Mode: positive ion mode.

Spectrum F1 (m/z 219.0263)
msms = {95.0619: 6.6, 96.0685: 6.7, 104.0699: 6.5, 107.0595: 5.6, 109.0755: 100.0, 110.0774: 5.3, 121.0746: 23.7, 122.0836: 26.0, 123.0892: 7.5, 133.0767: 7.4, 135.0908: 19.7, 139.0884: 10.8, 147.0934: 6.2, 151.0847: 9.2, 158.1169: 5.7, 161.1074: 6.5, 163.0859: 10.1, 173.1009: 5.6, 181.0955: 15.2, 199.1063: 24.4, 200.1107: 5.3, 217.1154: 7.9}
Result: No confident match or formula. Retention 15 s.

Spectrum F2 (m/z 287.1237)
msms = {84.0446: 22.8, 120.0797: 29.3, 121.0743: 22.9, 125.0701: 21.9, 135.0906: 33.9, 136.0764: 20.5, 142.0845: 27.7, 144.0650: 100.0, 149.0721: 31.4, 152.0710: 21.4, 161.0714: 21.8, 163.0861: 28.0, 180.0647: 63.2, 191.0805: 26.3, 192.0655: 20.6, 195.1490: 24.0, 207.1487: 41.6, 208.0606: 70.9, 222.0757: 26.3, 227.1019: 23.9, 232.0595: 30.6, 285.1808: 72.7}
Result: The ion at 144.0650 would be the monomer if this is a proton-bound dimer. Precursor loses C2H4O2 to 227.1019, C6H10O5 to 125.0701, C8H13NO5 to 84.0446. Low-mass fragments fit 152.0710 C8H10NO2+, 144.0650 C6H10NO3+, 84.0446 C4H6NO+. Often a marker: 84.0446 (glutamate or glutamine fragment); isomers are possible. Retention 32 s.

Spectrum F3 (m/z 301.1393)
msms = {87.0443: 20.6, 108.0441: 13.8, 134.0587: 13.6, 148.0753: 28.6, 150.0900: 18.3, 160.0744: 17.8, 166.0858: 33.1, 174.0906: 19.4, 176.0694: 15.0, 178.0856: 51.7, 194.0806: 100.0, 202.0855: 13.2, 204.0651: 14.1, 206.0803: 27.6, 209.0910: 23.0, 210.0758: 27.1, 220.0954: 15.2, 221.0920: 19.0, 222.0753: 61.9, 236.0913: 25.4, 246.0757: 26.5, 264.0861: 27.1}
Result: Composition C13H21N2O6+; not identified further. A better scan would help confirm this. Estimated probability 0.91. Retention 39 s.
Peak formulas, by exact mass: 87.0443: C4H7O2+; 108.0441: C6H6NO+; 134.0587: C8H8NO+; 148.0753: C9H10NO+; 150.0900: C9H12NO+; 160.0744: C10H10NO+; 166.0858: C9H12NO2+; 174.0906: C11H12NO+; 176.0694: C10H10NO2+; 178.0856: C10H12NO2+; 194.0806: C10H12NO3+; 202.0855: C12H12NO2+; 204.0651: C11H10NO3+; 206.0803: C11H12NO3+; 209.0910: C10H13N2O3+; 210.0758: C10H12NO4+; 220.0954: C12H14NO3+; 221.0920: C11H13N2O3+; 222.0753: C11H12NO4+; 236.0913: C12H14NO4+

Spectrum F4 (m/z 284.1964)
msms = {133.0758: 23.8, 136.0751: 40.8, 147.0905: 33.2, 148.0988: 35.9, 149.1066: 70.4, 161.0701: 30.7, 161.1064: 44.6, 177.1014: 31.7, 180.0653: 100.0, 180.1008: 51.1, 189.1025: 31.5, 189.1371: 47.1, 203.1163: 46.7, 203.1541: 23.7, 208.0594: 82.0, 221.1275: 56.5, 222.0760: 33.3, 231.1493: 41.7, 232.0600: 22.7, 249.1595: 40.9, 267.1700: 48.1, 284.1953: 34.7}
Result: Best ion formula, uncertain: C14H26N3O3+. Estimated probability 0.56. Retention 39 s.
Peak formulas, by exact mass: 133.0758: C8H9N2+; 136.0751: C8H10NO+; 147.0905: C9H11N2+; 149.1066: C9H13N2+; 180.1008: C10H14NO2+; 189.1025: C11H13N2O+; 189.1371: C12H17N2+; 203.1163: C12H15N2O+; 203.1541: C13H19N2+; 221.1275: C12H17N2O2+; 231.1493: C14H19N2O+; 249.1595: C14H21N2O2+; 267.1700: C14H23N2O3+; 284.1953: C14H26N3O3+ (precursor)

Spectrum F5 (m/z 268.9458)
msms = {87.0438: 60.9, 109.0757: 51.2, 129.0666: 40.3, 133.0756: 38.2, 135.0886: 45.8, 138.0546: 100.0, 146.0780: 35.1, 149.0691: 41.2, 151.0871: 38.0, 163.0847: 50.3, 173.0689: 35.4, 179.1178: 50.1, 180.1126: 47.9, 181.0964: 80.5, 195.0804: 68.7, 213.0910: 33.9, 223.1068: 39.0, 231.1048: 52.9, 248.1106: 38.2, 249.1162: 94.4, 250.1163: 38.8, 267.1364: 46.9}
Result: Unknown. Retention 16 s.

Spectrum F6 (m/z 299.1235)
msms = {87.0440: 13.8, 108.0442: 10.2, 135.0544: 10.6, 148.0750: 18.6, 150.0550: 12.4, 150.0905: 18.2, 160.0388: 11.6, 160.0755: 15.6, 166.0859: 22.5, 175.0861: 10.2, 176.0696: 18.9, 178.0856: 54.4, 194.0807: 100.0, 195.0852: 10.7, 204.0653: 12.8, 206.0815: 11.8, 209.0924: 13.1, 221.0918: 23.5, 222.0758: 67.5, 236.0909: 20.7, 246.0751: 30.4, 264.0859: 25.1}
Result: Best ion formula, uncertain: C13H19N2O6+. Estimated probability 0.81. Retention 40 s.
Peak formulas, by exact mass: 87.0440: C4H7O2+; 108.0442: C6H6NO+; 135.0544: C7H7N2O+; 148.0750: C9H10NO+; 150.0550: C8H8NO2+; 150.0905: C9H12NO+; 160.0388: C9H6NO2+; 160.0755: C10H10NO+; 166.0859: C9H12NO2+; 175.0861: C10H11N2O+; 176.0696: C10H10NO2+; 178.0856: C10H12NO2+; 194.0807: C10H12NO3+; 204.0653: C11H10NO3+; 206.0815: C11H12NO3+; 209.0924: C10H13N2O3+; 221.0918: C11H13N2O3+; 222.0758: C11H12NO4+; 236.0909: C12H14NO4+; 246.0751: C13H12NO4+; 264.0859: C13H14NO5+

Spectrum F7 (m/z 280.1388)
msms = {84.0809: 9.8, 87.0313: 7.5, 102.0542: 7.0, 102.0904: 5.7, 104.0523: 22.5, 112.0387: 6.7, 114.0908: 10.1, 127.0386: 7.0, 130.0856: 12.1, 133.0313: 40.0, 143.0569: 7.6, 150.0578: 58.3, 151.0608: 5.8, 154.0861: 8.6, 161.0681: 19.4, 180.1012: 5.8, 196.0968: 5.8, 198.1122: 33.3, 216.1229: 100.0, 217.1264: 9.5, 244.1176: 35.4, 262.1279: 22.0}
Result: Best ion formula, uncertain: C11H22NO7+. Estimated probability 0.50. Retention 18 s.
Peak formulas, by exact mass: 84.0809: C5H10N+; 102.0542: C4H8NO2+; 102.0904: C5H12NO+; 112.0387: C5H6NO2+; 114.0908: C6H12NO+; 127.0386: C6H7O3+; 130.0856: C6H12NO2+; 154.0861: C8H12NO2+; 180.1012: C10H14NO2+; 196.0968: C10H14NO3+; 198.1122: C10H16NO3+; 216.1229: C10H18NO4+; 244.1176: C11H18NO5+; 262.1279: C11H20NO6+
Chance of each structure for C11H21NO7 [M+H]+: CC(C)C(NCC(=O)C(O)C(O)C(O)CO)C(=O)O: 0.06; N-(1-Deoxy-1-fructosyl)valine, CC(C)C(NCC1(O)OC(CO)C(O)C1O)C(=O)O: 0.05; N-(1-deoxy-fructopyranos-1-yl)-valine betaine, CC(C)C(NCC1(O)OCC(O)C(O)C1O)C(=O)O: 0.03; something else: 0.86

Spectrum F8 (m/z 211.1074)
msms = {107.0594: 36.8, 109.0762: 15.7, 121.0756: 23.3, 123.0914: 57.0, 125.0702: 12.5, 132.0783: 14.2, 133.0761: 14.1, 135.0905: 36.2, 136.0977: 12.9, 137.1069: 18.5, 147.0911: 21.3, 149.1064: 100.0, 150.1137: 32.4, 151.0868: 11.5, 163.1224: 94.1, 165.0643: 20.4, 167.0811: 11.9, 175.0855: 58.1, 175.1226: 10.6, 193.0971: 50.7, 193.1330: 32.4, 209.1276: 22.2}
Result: Likely formula C10H14N2O3 ([M+H]+, ion C10H15N2O3+). Estimated probability 0.86. Retention 25 s.
Peak formulas, by exact mass: 107.0594: C6H7N2+; 109.0762: C6H9N2+; 121.0756: C7H9N2+; 123.0914: C7H11N2+; 125.0702: C6H9N2O+; 133.0761: C8H9N2+; 135.0905: C8H11N2+; 137.1069: C8H13N2+; 147.0911: C9H11N2+; 149.1064: C9H13N2+; 151.0868: C8H11N2O+; 165.0643: C8H9N2O2+; 167.0811: C8H11N2O2+; 175.0855: C10H11N2O+; 193.0971: C10H13N2O2+

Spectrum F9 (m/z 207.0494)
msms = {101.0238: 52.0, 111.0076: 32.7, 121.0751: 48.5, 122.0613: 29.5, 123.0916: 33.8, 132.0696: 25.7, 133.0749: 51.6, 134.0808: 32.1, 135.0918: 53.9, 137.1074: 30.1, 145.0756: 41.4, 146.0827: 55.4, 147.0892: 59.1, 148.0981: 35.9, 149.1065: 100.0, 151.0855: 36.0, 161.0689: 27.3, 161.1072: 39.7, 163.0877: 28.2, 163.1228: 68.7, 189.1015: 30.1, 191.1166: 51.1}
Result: Not annotated. Retention 26 s.

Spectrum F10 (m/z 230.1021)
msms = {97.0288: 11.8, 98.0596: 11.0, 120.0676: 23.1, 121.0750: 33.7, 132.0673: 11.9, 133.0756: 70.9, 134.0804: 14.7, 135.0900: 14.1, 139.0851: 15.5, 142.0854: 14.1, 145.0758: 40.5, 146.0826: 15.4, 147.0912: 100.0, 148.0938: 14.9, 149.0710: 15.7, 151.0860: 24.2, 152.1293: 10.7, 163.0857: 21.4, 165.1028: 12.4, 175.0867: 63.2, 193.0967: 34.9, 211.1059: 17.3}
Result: Precursor loses C5H8O4 to 98.0596. Retention 22 s.

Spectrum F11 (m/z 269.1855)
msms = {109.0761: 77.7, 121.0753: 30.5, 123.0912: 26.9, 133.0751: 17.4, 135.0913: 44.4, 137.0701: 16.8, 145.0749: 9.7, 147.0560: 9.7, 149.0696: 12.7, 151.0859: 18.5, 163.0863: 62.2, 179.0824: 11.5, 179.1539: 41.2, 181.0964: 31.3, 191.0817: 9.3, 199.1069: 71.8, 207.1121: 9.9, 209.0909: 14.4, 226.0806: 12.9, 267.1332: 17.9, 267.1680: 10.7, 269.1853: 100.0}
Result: Low-mass fragments fit 123.0912 C7H11N2+, 109.0761 C6H9N2+. Formula candidates: C14H25N2O3+ 0.17. Retention 34 s.

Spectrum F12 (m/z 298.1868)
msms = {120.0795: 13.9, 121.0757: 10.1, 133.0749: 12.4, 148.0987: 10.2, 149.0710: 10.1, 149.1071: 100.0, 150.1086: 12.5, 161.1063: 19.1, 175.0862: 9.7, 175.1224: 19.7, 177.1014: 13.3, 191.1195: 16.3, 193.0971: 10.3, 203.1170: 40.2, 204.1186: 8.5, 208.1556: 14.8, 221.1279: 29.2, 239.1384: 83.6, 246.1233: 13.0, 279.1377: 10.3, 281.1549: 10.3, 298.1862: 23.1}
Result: Best ion formula, uncertain: C13H24N5O3+. Estimated probability 0.51. Retention 28 s.
Peak formulas, by exact mass: 120.0795: C8H10N+; 121.0757: C7H9N2+; 133.0749: C8H9N2+; 149.0710: C8H9N2O+; 149.1071: C9H13N2+; 161.1063: C10H13N2+; 175.0862: C10H11N2O+; 175.1224: C11H15N2+; 177.1014: C10H13N2O+; 193.0971: C10H13N2O2+; 203.1170: C12H15N2O+; 208.1556: C10H18N5+; 221.1279: C12H17N2O2+; 239.1384: C12H19N2O3+; 298.1862: C13H24N5O3+ (precursor)

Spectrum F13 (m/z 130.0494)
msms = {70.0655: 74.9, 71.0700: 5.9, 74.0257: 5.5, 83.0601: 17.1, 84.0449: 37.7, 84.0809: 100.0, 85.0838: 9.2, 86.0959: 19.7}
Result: Best ion formula, uncertain: C5H8NO3+. Some main peaks are unassigned, so the spectrum may be mixed. Retention 17 s.

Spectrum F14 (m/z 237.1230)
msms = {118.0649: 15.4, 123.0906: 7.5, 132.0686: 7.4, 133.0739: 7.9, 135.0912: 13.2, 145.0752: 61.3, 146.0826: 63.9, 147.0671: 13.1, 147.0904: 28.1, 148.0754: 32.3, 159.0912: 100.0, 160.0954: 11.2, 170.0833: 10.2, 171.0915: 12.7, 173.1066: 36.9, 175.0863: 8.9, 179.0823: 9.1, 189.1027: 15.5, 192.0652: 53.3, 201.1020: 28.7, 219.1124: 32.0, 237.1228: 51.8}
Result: Likely formula C12H16N2O3 ([M+H]+, ion C12H17N2O3+). Estimated probability 0.80. Retention 27 s.
Peak formulas, by exact mass: 118.0649: C8H8N+; 123.0906: C7H11N2+; 135.0912: C8H11N2+; 145.0752: C9H9N2+; 147.0904: C9H11N2+; 148.0754: C9H10NO+; 159.0912: C10H11N2+; 171.0915: C11H11N2+; 173.1066: C11H13N2+; 175.0863: C10H11N2O+; 179.0823: C9H11N2O2+; 189.1027: C11H13N2O+; 192.0652: C10H10NO3+; 201.1020: C12H13N2O+; 219.1124: C12H15N2O2+; 237.1228: C12H17N2O3+ (precursor)

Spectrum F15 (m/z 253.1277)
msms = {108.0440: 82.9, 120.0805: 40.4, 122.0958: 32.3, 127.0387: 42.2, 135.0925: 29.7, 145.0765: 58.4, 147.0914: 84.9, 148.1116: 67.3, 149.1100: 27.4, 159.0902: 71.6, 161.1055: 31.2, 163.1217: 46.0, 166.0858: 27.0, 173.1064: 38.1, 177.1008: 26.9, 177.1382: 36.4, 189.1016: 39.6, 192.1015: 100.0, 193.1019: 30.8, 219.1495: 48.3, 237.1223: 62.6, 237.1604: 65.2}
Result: Likely formula C11H16N4O3 ([M+H]+, ion C11H17N4O3+). A better scan would help confirm this. Estimated probability 0.74. Retention 40 s.
Peak formulas, by exact mass: 108.0440: C6H6NO+; 120.0805: C8H10N+; 122.0958: C8H12N+; 127.0387: C6H7O3+; 135.0925: C8H11N2+; 145.0765: C9H9N2+; 147.0914: C9H11N2+; 148.1116: C10H14N+; 159.0902: C10H11N2+; 161.1055: C10H13N2+; 163.1217: C10H15N2+; 166.0858: C9H12NO2+; 177.1008: C10H13N2O+

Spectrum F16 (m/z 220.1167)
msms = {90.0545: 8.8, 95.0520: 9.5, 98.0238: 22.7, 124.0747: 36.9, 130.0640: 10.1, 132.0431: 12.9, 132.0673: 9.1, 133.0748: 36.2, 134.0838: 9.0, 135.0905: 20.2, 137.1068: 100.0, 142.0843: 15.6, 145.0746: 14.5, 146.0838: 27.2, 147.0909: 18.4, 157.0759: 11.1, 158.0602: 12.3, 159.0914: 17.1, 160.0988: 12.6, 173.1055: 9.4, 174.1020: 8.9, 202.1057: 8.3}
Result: Composition C9H18NO5+; not identified further. Some main peaks are unassigned, so the spectrum may be mixed. Retention 35 s.

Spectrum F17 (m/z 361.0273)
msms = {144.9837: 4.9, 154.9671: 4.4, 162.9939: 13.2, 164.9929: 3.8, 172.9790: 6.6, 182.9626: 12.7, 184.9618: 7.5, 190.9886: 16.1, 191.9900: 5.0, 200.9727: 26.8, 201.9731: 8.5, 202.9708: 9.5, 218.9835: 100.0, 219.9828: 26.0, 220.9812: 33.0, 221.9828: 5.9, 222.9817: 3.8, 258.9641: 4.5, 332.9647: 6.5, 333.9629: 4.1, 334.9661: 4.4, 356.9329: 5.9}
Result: Reads as inorganic or metal-containing ion. Estimated probability 0.80. Retention 12 s.

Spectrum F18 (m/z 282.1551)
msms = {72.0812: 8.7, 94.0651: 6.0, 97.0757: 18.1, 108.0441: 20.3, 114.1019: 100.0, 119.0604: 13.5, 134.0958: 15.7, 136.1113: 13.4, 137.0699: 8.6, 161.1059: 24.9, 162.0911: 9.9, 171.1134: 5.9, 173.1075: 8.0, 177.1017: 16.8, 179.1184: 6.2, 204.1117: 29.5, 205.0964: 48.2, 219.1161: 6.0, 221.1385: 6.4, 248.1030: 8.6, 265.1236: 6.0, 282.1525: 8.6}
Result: Low-mass fragments fit 134.0958 C9H12N+, 97.0757 C5H9N2+, 94.0651 C6H8N+, 72.0812 C4H10N+. Formula candidates: C12H20N5O3+ 0.20. Retention 26 s.

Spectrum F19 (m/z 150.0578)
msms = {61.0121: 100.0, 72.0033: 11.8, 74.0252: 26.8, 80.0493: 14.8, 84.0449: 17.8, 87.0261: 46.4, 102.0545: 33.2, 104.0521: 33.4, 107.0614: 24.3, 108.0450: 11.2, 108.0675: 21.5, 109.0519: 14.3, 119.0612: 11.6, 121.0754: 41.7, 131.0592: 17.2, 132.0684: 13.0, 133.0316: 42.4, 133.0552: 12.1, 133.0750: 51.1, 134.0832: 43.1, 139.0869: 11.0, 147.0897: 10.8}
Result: Composition C5H12NO2S+; not identified further. Retention 18 s.

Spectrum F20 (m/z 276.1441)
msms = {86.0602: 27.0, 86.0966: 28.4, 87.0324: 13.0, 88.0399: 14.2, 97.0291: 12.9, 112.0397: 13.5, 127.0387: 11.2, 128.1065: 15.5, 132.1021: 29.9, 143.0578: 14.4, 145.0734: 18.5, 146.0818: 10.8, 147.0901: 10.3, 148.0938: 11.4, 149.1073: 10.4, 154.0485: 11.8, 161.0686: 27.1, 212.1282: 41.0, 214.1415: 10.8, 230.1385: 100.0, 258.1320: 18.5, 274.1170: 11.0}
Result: Best ion formula, uncertain: C12H22NO6+. Likely class: Carboxylic acids and derivatives. Estimated probability 0.70. Retention 22 s.
Peak formulas, by exact mass: 86.0602: C4H8NO+; 86.0966: C5H12N+; 88.0399: C3H6NO2+; 97.0291: C5H5O2+; 112.0397: C5H6NO2+; 127.0387: C6H7O3+; 128.1065: C7H14NO+; 132.1021: C6H14NO2+; 146.0818: C6H12NO3+; 212.1282: C11H18NO3+; 214.1415: C11H20NO3+; 230.1385: C11H20NO4+; 258.1320: C12H20NO5+

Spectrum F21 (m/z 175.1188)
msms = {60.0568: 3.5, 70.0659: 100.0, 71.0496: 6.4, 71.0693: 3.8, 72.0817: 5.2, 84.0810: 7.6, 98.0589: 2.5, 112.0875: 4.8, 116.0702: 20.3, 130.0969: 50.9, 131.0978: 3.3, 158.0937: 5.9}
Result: Likely Arginine, NC(N)=NCCCC(N)C(=O)O (C6H14N4O2, [M+H]+). Likely class: Carboxylic acids and derivatives. Estimated probability 0.85. Retention 13 s.
Peak formulas, by exact mass: 70.0659: C4H8N+; 71.0496: C4H7O+; 72.0817: C4H10N+; 84.0810: C5H10N+; 112.0875: C5H10N3+; 116.0702: C5H10NO2+ (*CCCC(N)C(=O)O); 130.0969: C5H12N3O+
Chance of each structure for C6H14N4O2 [M+H]+: Arginine, NC(N)=NCCCC(N)C(=O)O: 0.85; something else: 0.15

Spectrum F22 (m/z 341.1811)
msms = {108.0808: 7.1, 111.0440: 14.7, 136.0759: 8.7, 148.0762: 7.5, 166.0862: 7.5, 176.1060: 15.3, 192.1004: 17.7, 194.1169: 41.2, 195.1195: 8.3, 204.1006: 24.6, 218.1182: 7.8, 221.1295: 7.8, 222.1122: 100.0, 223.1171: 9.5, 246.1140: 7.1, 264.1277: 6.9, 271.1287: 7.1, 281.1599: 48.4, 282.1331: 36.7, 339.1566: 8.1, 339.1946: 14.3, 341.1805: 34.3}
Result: Precursor loses C2H4O2 to 281.1599. Low-mass fragments fit 108.0808 C7H10N+. Formula candidates: C15H25N4O5+ 0.10. Retention 37 s.

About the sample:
Organism: Solanum tuberosum
Acquired on: maXis
Preparation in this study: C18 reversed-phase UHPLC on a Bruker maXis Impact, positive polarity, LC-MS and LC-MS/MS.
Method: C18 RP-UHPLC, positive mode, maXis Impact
Dataset: Food potato 2018
Repository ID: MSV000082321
